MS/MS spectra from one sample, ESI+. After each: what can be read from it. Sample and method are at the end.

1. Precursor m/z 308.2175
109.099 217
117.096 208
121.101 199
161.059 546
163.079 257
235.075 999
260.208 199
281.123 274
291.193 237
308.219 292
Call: Mass differences fit NH3 to 291.193. Low-mass fragments fit 121.101 C9H13+. RT 4.8 min.

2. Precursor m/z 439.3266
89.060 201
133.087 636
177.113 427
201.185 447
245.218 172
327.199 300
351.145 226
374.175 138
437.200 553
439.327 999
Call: Ion formula C22H47O8+; adduct and structure open. A better scan would help confirm this. RT 5.2 min.

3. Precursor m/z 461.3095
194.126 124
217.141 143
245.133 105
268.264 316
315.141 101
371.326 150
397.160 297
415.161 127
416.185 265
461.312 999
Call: Ion formula probably C24H45O8+. Another ion of the same compound would help confirm this. Some main peaks are unassigned, so the spectrum may be mixed. RT 5.3 min.

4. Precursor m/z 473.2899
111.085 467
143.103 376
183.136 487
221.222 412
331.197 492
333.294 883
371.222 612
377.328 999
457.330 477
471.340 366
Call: No annotation. RT 6.2 min.

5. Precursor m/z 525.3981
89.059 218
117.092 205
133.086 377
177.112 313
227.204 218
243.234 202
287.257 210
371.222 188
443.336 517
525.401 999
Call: Assigned ions: 443.336 C25H47O6+, 177.112 C8H17O4+, 133.086 C6H13O3+, 89.059 C4H9O2+. Ion formula probably C27H57O9+. RT 6.3 min.

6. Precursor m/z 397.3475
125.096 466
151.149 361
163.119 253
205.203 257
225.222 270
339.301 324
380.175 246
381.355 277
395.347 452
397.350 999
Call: Not annotated. RT 8.9 min.

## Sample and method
Source: Homo sapiens
Instrument: maXis
Preparation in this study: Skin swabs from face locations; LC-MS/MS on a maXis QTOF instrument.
Material: facial skin swab
Treatment: Colgate facial cleanser
Time: day 1, 24 hours after first use
Study: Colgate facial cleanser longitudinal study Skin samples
Tags: Facial cleanser, skin, temporal
